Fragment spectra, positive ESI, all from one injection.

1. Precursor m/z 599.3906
- 81.0705	55 = C6H9+
- 84.0813	287 = C5H10N+
- 99.0455	43
- 102.0916	62 = C5H12NO+
- 115.0391	63 = C5H7O3+
- 123.1170	212 = C9H15+
- 128.1086	38
- 145.0516	30
- 159.0673	170 = C10H9NO+•
- 162.0780	32
- 166.1589	72 = C11H20N+
- 184.1694	703 = C11H22NO+
- 185.1729	89
- 202.1105	129 = C12H14N2O+•
- 216.0935	32
- 216.1229	893 = C10H18NO4+
- 217.1261	102
- 227.1429	34
- 242.1390	54 = C12H20NO4+
- 245.1533	36 = C16H21O2+
- 260.1136	52 = C11H18NO6+
- 285.1803	93
- 298.2010	335 = C16H28NO4+
- 299.2051	64
- 302.1965	70 = C15H28NO5+
- 385.2701	68 = C20H37N2O5+
- 499.3008	91 = C25H43N2O8+
- 599.3900	1000 = C31H55N2O9+ (precursor)
Assignment: Best ion formula, uncertain: C31H55N2O9+. (p = 0.67). tR 2.1 min.

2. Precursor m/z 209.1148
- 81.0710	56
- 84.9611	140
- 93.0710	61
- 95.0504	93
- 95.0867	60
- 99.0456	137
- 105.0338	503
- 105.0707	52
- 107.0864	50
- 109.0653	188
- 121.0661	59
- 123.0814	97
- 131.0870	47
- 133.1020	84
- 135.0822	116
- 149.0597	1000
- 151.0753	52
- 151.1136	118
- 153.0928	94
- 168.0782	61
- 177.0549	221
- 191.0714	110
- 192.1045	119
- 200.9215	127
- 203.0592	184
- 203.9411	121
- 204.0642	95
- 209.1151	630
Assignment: Best ion formula, uncertain: C10H18NaO3+. The call may need more than this one scan. Much of the strong signal is not assigned to this ion. tR 2.1 min.

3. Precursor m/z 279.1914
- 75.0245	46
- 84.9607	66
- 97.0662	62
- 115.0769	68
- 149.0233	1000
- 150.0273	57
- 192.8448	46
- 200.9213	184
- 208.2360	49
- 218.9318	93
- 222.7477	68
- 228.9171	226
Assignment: Best ion formula, uncertain: C12H27N2O5+. This ion alone may not settle the call. tR 2.1 min.

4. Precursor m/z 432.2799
- 87.0454	34
- 89.0602	1000 = C4H9O2+ from *CCOCCO
- 90.0643	38
- 91.9246	23
- 133.0860	751 = C6H13O3+ from *CCOCCOCCO
- 134.0907	36
- 177.1120	159 = C8H17O4+ from *CCOCCOCCOCCO
- 204.1954	21
- 224.1945	24
- 267.2856	22
- 330.2735	23
- 386.6588	25
- 415.2531	197
- 416.2661	38
Assignment: Likely Nonaethylene glycol, OCCOCCOCCOCCOCCOCCOCCOCCOCCO (C18H38O10, [M+NH4]+). Likely class: Organooxygen compounds. (p = 0.87). tR 2.2 min.
Chance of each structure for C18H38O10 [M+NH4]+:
Nonaethylene glycol, OCCOCCOCCOCCOCCOCCOCCOCCOCCO: 87%
other: 13%

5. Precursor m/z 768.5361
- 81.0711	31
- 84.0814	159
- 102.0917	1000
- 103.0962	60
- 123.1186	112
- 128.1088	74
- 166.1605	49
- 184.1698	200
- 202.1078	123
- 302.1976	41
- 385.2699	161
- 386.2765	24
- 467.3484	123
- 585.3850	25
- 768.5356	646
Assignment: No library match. Formula: undetermined. Fragments with one fitting formula: 102.0917 C5H12NO+, 84.0814 C5H10N+. Commonly read as 84.0814 (lysine or pipecolate immonium), though other structures fit. tR 2.2 min.

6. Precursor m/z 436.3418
- 75.0862	42
- 78.0162	50
- 84.0819	101
- 116.1474	49
- 123.1177	49 = C9H15+
- 146.1551	49
- 149.0233	1000 = C8H5O3+
- 166.1608	84
- 167.0354	75
- 298.2053	83
- 306.1709	202
Assignment: Likely formula C26H42O4 ([M+NH4]+, ion C26H46NO4+). This scan alone may not settle the call. (p = 0.78). tR 2.2 min.
Chance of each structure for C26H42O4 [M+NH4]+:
Dinonyl phthalate, CCCCCCCCCOC(=O)c1ccccc1C(=O)OCCCCCCCCC: 7%
dinonan-2-yl benzene-1,3-dicarboxylate, CCCCCCCC(C)OC(=O)c1cccc(C(=O)OC(C)CCCCCCC)c1: 3%
other: 90%

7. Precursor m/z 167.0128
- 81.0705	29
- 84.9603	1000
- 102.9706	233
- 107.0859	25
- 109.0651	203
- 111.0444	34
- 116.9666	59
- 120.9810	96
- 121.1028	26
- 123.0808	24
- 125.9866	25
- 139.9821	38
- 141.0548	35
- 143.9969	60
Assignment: Reads as inorganic or metal-containing ion. (p = 0.80). tR 2.2 min.

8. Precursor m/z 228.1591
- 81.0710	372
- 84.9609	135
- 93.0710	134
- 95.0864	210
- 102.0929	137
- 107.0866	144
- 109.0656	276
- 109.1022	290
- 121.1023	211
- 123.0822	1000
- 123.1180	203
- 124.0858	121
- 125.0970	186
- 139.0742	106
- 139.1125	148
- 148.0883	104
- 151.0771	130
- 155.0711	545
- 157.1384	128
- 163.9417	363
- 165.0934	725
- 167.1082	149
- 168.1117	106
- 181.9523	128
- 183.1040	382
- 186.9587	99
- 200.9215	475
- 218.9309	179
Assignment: Best ion formula, uncertain: C12H22NO3+. tR 2.2 min.

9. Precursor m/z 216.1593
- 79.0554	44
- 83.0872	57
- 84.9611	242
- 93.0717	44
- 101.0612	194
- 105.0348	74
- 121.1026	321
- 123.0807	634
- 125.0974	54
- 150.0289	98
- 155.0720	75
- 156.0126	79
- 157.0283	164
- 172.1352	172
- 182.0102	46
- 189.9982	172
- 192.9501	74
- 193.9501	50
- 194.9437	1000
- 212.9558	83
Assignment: Best ion formula, uncertain: C11H22NO3+. This scan alone may not settle the call. Much of the strong signal is not assigned to this ion. tR 2.2 min.

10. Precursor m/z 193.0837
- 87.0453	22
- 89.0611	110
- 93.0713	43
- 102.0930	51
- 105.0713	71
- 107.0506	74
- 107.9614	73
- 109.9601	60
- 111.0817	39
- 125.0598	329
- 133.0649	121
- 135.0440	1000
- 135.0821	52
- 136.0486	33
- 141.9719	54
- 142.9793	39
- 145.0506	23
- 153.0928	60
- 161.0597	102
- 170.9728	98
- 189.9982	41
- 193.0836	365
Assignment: Composition C9H14NaO3+; not identified further. This ion alone may not settle the call. tR 2.2 min.

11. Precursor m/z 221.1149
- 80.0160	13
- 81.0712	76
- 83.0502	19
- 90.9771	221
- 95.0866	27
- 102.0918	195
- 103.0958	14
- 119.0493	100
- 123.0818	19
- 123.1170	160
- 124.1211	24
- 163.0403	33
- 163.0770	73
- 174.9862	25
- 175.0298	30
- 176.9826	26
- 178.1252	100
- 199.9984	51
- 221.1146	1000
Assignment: Best ion formula, uncertain: C11H18NaO3+. This ion alone may not settle the call. tR 2.2 min.

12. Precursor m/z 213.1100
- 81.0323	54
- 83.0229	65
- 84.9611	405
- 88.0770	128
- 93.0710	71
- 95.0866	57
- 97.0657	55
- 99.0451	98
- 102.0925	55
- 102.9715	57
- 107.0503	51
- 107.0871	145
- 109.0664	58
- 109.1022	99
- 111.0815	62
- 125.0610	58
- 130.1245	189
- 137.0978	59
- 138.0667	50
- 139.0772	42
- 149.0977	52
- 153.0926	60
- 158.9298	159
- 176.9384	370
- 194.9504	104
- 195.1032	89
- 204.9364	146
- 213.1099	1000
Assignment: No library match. Formula: undetermined. Fragments with one fitting formula: 138.0667 C6H8N3O+. tR 2.3 min.

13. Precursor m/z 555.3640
- 81.0713	60
- 84.0813	561 = C5H10N+
- 86.1108	42
- 123.1184	289
- 140.1452	252
- 159.0668	58
- 166.1612	264
- 216.1232	455 = C10H18NO4+
- 298.2013	528 = C16H28NO4+
- 299.2099	51
- 301.1582	51
- 341.2469	57
- 423.3260	201
- 424.3293	164 = C21H46NO7+
- 555.3633	1000 = C29H51N2O8+ (precursor)
Assignment: Likely formula C29H50N2O8 ([M+H]+, ion C29H51N2O8+). (p = 0.87). tR 2.3 min.

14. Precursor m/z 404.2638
- 81.0706	74 = C6H9+
- 84.0821	71
- 90.0918	86 = C4H12NO+
- 123.1170	224 = C9H15+
- 130.1227	1000 = C7H16NO+
- 131.1262	77
- 156.1404	46
- 404.2642	461 = C20H38NO7+ (precursor)
Assignment: Best ion formula, uncertain: C20H38NO7+. (p = 0.61). tR 2.3 min.

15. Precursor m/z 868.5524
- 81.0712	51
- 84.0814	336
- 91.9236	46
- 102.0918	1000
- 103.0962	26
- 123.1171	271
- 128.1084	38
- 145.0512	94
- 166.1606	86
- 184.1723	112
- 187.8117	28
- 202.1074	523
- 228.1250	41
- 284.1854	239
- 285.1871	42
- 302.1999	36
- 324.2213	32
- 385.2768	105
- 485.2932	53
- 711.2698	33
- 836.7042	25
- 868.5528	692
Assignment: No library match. Formula: undetermined. Fragments with one fitting formula: 145.0512 C7H5N4+, 123.1171 C9H15+, 102.0918 C5H12NO+, 84.0814 C5H10N+. Commonly read as 84.0814 (lysine or pipecolate immonium), though other structures fit. tR 2.3 min.

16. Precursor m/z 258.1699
- 81.0705	273 = C6H9+
- 84.0820	69
- 95.0870	61
- 102.0918	141
- 123.1170	1000 = C9H15+
- 124.1202	132
- 193.1409	26
- 202.1094	30
- 241.1461	25
- 258.1702	112 = C13H24NO4+ (precursor)
Assignment: Best ion formula, uncertain: C13H24NO4+. This ion alone may not settle the call. (p = 0.87). tR 2.3 min.

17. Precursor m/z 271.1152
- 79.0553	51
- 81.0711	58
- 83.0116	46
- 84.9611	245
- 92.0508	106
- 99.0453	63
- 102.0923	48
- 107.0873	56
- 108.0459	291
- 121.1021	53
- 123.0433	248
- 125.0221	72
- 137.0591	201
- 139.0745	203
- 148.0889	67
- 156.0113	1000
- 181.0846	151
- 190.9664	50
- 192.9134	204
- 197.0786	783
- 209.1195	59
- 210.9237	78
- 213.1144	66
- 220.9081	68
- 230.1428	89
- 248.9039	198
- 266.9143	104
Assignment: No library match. Formula: undetermined. Losses from the precursor: C5H8O4 to 139.0745. Fragments with one fitting formula: 121.1021 C9H13+. tR 2.3 min.

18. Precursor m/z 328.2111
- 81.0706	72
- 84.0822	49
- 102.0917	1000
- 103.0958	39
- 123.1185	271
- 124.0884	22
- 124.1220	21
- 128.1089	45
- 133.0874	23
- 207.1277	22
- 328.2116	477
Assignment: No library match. Tentative formulas, best first: C17H30NO5+, score 0.32. Fragments with one fitting formula: 102.0917 C5H12NO+, 81.0706 C6H9+. tR 2.3 min.

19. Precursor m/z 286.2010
- 79.0554	21 = C6H7+
- 81.0711	81 = C6H9+
- 82.0665	26
- 84.0819	81 = C5H10N+
- 95.0867	44 = C7H11+
- 98.0605	192 = C5H8NO+
- 100.0771	49
- 101.0248	26
- 101.0333	21
- 107.0870	33
- 115.0406	27
- 121.1023	52 = C9H13+
- 123.0426	72
- 123.1171	344 = C9H15+
- 129.0559	46 = C6H9O3+
- 139.0743	34
- 140.1452	153
- 154.1248	255
- 156.1398	39
- 202.1095	34
- 213.1122	38 = C11H17O4+ (C4H11N lost)
- 261.2041	23
- 286.2007	1000 = C15H28NO4+ (precursor)
Assignment: Best ion formula, uncertain: C15H28NO4+. (p = 0.63). tR 2.3 min.

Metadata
Organism or sample type: Homo sapiens
Acquired on: Q Exactive
Preparation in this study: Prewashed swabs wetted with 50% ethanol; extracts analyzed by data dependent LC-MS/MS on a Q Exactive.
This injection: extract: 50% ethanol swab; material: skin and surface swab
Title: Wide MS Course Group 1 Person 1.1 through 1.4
